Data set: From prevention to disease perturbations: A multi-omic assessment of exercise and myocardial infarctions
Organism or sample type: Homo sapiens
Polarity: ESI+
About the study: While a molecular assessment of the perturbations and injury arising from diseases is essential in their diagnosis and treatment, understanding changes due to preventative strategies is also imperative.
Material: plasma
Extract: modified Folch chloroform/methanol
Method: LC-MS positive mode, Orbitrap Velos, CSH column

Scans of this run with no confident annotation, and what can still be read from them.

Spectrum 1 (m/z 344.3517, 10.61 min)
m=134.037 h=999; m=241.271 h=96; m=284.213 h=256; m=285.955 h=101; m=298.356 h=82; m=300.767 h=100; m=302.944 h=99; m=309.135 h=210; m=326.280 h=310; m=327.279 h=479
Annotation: Tentative composition C21H46NO2+.

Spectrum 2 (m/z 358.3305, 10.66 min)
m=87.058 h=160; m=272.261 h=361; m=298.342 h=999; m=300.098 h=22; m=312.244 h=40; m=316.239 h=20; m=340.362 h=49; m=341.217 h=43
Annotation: Tentative composition C21H44NO3+. This scan alone may not settle the call.

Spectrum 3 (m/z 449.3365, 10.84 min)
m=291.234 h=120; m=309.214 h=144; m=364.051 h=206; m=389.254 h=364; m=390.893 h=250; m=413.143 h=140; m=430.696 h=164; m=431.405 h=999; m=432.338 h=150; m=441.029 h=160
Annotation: Tentative composition C26H45N2O4+. This scan alone may not settle the call. Much of the strong signal is not assigned to this ion.

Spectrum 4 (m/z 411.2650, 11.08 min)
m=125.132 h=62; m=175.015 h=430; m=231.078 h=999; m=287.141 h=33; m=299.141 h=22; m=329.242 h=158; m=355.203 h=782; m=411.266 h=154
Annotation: Tentative composition C23H40O4P+. (p = 0.66).
Peaks: 125.132 = C9H17+; 175.015 = C6H8O4P+; 231.078 = C10H16O4P+; 355.203 = C19H32O4P+; 411.266 = C23H40O4P+ precursor
Candidates for C23H39O4P [M+H]+, with the chance of each: CCCCOP(=O)(OCCCC)Oc1ccc(C2CCC(CCC)CC2)cc1 (in silico), p=0.16; something else, p=0.84

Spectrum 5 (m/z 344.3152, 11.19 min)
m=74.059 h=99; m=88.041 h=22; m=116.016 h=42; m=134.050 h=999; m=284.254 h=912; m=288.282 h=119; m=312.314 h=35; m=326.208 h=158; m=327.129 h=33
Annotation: Composition C20H42NO3+; not identified further.

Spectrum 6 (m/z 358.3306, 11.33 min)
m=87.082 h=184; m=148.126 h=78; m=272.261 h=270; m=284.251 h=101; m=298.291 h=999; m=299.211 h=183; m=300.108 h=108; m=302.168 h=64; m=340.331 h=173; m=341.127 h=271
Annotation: Tentative composition C21H44NO3+. This scan alone may not settle the call. Much of the strong signal is not assigned to this ion.

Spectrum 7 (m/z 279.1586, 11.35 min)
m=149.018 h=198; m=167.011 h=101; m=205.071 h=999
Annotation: Composition C16H23O4+; not identified further. This scan alone may not settle the call. Much of the strong signal is not assigned to this ion.

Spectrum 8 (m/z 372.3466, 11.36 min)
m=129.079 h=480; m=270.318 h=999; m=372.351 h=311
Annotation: Tentative composition C22H46NO3+. This scan alone may not settle the call.
